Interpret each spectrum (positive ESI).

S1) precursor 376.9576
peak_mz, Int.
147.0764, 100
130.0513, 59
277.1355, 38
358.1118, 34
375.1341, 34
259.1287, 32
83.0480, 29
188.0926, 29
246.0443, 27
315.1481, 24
Not annotated. Retention time: 0.7 min.

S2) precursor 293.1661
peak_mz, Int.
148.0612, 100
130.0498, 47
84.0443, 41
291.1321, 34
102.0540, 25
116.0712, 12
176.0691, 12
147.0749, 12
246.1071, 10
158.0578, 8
Fragments with one fitting formula: 147.0749 C5H11N2O3+, 116.0712 C5H10NO2+, 102.0540 C4H8NO2+. Retention time: 0.7 min.

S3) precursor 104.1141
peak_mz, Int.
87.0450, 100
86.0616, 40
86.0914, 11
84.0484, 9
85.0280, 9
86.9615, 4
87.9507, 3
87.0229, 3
No annotation. Retention time: 0.8 min.

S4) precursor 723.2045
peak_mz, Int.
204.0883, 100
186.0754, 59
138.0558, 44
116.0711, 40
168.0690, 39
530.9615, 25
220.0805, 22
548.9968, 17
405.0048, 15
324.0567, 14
Fragments with one fitting formula: 116.0711 C5H10NO2+. Retention time: 0.9 min.

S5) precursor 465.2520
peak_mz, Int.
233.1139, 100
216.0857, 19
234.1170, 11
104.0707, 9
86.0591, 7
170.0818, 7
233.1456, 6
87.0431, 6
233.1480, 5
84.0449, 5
Fragments with one fitting formula: 104.0707 C4H10NO2+, 87.0431 C4H7O2+, 86.0591 C4H8NO+. Retention time: 1.5 min.

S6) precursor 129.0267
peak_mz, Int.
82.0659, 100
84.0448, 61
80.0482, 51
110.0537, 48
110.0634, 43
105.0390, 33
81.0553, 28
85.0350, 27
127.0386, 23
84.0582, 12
Precursor loses CO2 to 85.0350. Retention time: 1.6 min.

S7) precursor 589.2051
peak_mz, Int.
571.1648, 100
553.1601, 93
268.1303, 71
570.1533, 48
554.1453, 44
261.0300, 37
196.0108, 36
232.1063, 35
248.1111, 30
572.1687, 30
Formula candidates: C32H33N2O7S+, score 0.12. Retention time: 1.9 min.

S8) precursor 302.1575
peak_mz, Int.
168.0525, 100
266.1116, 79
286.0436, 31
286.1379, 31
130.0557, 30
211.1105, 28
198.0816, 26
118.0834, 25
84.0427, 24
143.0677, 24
Formula candidates: C13H24N3O3S+, score 0.38. Retention time: 3.0 min.

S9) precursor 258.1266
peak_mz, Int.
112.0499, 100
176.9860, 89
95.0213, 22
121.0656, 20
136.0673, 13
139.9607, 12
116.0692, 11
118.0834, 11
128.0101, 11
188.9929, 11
Fragments with one fitting formula: 116.0692 C5H10NO2+. Retention time: 4.0 min.

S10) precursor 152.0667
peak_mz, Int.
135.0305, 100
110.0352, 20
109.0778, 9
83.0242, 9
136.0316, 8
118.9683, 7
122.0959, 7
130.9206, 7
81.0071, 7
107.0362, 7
Unassigned. Retention time: 4.6 min.

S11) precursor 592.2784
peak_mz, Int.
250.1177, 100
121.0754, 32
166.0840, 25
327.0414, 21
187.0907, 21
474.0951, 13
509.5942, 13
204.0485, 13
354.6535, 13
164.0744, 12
No annotation. Retention time: 5.0 min.

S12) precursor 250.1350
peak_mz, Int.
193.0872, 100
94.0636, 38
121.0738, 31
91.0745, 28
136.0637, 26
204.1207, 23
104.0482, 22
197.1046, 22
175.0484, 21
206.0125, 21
Fragments with one fitting formula: 91.0745 C4H11O2+. Retention time: 5.0 min.

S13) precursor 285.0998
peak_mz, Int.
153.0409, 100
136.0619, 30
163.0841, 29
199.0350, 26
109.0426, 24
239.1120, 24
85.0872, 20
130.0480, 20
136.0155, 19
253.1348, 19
No annotation. Retention time: 5.1 min.

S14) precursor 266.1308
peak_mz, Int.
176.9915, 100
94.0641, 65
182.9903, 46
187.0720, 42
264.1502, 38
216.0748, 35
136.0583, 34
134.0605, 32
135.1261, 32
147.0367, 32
Not annotated. Retention time: 5.6 min.

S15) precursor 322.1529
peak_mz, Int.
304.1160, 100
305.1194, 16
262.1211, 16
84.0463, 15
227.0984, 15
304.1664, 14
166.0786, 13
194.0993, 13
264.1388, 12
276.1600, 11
Fragments with one fitting formula: 84.0463 C4H6NO+. Often a marker: 84.0463 (glutamate or glutamine fragment); isomers are possible. Retention time: 5.8 min.

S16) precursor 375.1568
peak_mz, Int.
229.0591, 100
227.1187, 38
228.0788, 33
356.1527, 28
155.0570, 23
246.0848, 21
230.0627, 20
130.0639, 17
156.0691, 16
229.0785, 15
Not annotated. Retention time: 6.0 min.

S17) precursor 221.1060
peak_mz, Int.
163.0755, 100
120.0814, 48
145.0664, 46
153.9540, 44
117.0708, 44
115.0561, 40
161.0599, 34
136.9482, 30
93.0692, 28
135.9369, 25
Formula candidates: C10H13N4O2+, score 0.54. Assuming C10H13N4O2+: peaks explained: 120.0814 C8H10N+, 93.0692 C7H9+. Retention time: 6.1 min.

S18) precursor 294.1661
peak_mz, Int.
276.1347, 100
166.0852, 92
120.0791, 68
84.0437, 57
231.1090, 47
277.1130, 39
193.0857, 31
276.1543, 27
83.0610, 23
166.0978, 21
Formula candidates: C11H24N3O6+, score 0.35. Precursor loses H2O to 276.1543. Fragments with one fitting formula: 83.0610 C4H7N2+. Retention time: 6.1 min.

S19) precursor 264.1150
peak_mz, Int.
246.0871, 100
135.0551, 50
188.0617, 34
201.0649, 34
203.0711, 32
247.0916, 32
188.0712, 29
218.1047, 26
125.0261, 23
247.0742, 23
No annotation. Retention time: 6.2 min.

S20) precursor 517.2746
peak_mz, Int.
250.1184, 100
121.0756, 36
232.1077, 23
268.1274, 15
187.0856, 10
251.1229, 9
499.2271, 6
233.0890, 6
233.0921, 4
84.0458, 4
Formula candidates: C19H41N4O12+, score 0.08. Retention time: 6.4 min.

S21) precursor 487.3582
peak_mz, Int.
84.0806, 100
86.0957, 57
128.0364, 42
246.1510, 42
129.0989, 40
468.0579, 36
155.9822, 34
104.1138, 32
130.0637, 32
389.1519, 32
Fragments with one fitting formula: 86.0957 C5H12N+, 84.0806 C5H10N+. Often a marker: 86.0957 (leucine or isoleucine immonium), 84.0806 (lysine or pipecolate immonium); isomers are possible. Retention time: 6.9 min.

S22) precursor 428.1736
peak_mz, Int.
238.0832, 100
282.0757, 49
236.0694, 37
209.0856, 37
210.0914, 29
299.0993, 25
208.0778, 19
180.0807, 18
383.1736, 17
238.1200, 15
Formula candidates: C23H26NO7+, score 0.59. Assuming C23H26NO7+: main product ions: 282.0757 C16H12NO4+, 236.0694 C15H10NO2+, 210.0914 C14H12NO+, 208.0778 C14H10NO+, 180.0807 C13H10N+. Retention time: 7.3 min.

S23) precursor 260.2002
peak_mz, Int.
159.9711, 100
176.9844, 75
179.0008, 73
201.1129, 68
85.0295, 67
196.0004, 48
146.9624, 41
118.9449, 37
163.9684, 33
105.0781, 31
Fragments with one fitting formula: 85.0295 C4H5O2+. Retention time: 7.6 min.

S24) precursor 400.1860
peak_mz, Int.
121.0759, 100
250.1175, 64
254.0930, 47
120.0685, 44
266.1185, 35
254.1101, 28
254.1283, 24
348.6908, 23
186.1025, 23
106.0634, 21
Precursor loses C6H10O4 to 254.1283. Retention time: 7.7 min.

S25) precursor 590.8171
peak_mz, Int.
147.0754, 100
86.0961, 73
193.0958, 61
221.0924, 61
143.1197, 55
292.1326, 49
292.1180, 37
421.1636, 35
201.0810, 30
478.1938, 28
Fragments with one fitting formula: 143.1197 C7H15N2O+, 86.0961 C5H12N+. Often a marker: 86.0961 (leucine or isoleucine immonium); isomers are possible. Retention time: 7.8 min.

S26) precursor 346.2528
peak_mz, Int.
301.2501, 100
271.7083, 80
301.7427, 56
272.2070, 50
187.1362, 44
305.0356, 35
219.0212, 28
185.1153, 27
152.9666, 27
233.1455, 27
No confident match or formula. Retention time: 7.8 min.

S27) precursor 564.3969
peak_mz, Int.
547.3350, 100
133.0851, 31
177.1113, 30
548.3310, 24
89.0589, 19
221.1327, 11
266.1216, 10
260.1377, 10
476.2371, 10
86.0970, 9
Fragments with one fitting formula: 89.0589 C4H9O2+, 86.0970 C5H12N+. Often a marker: 89.0589 (polyethylene glycol unit); isomers are possible. Retention time: 8.0 min.

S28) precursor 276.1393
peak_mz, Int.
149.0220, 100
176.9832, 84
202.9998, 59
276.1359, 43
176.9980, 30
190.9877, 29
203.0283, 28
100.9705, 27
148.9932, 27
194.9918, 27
No confident match or formula. Retention time: 8.1 min.

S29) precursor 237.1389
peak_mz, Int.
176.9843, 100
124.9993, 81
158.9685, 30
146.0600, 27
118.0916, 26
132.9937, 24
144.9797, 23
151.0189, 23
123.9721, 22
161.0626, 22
No annotation. Retention time: 8.5 min.

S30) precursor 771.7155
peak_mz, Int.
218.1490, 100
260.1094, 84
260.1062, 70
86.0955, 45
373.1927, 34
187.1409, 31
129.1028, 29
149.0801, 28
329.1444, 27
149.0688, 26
Fragments with one fitting formula: 86.0955 C5H12N+. Often a marker: 86.0955 (leucine or isoleucine immonium); isomers are possible. Retention time: 8.7 min.

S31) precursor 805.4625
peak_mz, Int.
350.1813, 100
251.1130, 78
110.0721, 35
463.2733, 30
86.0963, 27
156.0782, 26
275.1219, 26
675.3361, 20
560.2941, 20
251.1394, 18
Fragments with one fitting formula: 86.0963 C5H12N+. Often a marker: 86.0963 (leucine or isoleucine immonium); isomers are possible. Retention time: 10.0 min.

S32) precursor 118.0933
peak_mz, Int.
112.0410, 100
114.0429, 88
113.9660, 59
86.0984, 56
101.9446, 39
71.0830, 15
No confident match or formula. Retention time: 10.4 min.

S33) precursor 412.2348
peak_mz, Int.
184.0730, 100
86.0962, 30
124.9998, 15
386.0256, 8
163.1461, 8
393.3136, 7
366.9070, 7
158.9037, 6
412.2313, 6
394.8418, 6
Fragments with one fitting formula: 86.0962 C5H12N+. Retention time: 13.5 min.

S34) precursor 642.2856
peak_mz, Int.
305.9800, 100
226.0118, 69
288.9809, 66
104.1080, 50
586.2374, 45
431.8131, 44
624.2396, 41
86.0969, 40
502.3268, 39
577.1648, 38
Fragments with one fitting formula: 104.1080 C5H14NO+, 86.0969 C5H12N+. Often a marker: 104.1080 (choline), 86.0969 (leucine or isoleucine immonium); isomers are possible. Retention time: 13.6 min.
